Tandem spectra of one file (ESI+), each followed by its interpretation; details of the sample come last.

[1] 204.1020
abundant, above 30% of base peak: m/z 176.1068 [C11H14NO+ (loss of CO)], 204.1020 [precursor]
low abundance, below 10%: m/z 60.9009, 173.0049
Annotation: C12H14NO2+; most likely C12H13NO2 as [M+H]+. No structure assigned. Retention time: 101 s.

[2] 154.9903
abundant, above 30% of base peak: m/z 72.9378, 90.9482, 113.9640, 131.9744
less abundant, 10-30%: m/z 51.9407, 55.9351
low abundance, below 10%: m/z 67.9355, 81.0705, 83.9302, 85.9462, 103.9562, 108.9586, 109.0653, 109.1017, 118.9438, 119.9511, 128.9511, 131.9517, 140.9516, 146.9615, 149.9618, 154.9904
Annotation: Likely inorganic or metal-containing ion. Retention time: 102 s.

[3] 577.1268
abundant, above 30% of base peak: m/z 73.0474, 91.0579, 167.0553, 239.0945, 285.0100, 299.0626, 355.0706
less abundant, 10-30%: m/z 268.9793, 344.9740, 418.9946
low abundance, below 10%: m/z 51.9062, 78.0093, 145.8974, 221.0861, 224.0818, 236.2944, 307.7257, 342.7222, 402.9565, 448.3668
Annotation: Likely siloxane background ion. Retention time: 120 s.

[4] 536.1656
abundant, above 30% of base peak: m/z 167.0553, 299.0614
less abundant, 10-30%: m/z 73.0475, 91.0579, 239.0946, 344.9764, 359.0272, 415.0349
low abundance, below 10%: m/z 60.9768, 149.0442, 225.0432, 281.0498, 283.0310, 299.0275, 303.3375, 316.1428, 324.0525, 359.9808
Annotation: Likely siloxane background ion. Retention time: 129 s.

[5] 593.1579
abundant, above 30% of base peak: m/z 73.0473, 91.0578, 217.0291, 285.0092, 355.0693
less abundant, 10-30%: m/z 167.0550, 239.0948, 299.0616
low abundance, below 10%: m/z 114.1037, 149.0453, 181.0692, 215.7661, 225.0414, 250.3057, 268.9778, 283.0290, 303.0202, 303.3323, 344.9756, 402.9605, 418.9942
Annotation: Likely siloxane background ion. Retention time: 138 s.

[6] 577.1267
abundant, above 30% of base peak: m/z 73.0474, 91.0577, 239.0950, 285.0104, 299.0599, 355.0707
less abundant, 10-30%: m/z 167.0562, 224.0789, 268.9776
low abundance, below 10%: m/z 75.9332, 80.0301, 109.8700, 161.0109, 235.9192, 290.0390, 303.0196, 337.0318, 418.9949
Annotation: Likely siloxane background ion. Retention time: 142 s.

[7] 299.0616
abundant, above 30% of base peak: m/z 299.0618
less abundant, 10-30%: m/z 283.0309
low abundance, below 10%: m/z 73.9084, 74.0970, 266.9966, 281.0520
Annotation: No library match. No confident formula. Precursor loses H2O to 281.0520. Retention time: 148 s.

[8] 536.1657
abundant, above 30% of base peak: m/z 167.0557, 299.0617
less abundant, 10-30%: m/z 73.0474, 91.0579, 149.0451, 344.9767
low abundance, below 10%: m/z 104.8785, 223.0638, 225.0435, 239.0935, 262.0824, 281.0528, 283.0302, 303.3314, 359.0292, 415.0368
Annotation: Likely siloxane background ion. Retention time: 150 s.

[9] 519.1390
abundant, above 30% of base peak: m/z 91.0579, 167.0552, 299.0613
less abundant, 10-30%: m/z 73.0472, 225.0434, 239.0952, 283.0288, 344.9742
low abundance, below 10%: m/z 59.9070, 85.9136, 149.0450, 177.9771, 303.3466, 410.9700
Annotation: Likely siloxane background ion. Retention time: 154 s.

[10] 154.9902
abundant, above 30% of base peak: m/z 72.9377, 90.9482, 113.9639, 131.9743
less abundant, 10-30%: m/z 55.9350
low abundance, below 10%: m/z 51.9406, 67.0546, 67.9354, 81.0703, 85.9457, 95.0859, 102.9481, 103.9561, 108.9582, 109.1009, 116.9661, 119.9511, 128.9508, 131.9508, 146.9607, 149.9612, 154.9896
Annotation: Likely inorganic or metal-containing ion. Retention time: 178 s.

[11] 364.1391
abundant, above 30% of base peak: m/z 178.0861 [C10H12NO2+], 188.1069 [C12H14NO+], 228.0655 [C13H10NO3+], 256.0967 [C15H14NO3+], 274.1075 [C15H16NO4+ (loss of C3H6O3)], 318.0969
less abundant, 10-30%: m/z 180.1024 [C10H14NO2+], 228.1014 [C14H14NO2+], 246.0765 [C13H12NO4+], 300.0876 [C16H14NO5+ (loss of C2H8O2)]
low abundance, below 10%: m/z 164.1073 [C10H14NO+], 179.0932, 206.1188 [C12H16NO2+], 212.1070 [C14H14NO+], 224.1059, 228.0399, 244.0978, 272.0909, 274.1406, 290.1019, 336.1079 [C16H18NO7+ (loss of C2H4)], 346.1296 [C18H20NO6+ (loss of H2O)]
Annotation: C18H22NO7+; most likely C18H21NO7 as [M+H]+. No structure assigned. Retention time: 189 s.

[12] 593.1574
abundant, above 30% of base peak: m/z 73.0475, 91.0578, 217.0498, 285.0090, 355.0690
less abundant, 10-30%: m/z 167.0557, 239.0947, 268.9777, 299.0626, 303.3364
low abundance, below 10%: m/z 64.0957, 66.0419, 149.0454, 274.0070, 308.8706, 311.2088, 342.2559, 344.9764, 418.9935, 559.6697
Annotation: Likely siloxane background ion. Retention time: 195 s.

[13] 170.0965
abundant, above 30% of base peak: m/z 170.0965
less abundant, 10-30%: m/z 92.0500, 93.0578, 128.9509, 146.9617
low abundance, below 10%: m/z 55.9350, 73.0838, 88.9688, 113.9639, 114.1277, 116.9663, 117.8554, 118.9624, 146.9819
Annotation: The ion is C12H12N+. Retention time: 212 s.

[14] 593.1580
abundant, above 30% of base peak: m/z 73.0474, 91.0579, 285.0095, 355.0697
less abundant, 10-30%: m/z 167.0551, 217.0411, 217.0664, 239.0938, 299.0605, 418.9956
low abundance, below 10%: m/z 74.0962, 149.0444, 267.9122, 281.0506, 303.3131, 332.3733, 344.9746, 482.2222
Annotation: Likely siloxane background ion. Retention time: 227 s.

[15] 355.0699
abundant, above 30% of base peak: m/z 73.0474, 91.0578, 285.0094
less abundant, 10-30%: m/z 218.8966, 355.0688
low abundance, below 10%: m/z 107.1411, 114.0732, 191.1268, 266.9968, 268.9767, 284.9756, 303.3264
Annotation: Likely siloxane background ion. Retention time: 232 s.

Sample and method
Instrument: Q Exactive HF
Preparation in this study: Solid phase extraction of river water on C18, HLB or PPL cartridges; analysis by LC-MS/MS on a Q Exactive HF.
Sample metadata: run type: pooled QC
Study: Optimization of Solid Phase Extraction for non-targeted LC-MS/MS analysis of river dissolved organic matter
Tags: DOM, River, Non-targeted metabolomics, SPE, LC-MS/MS
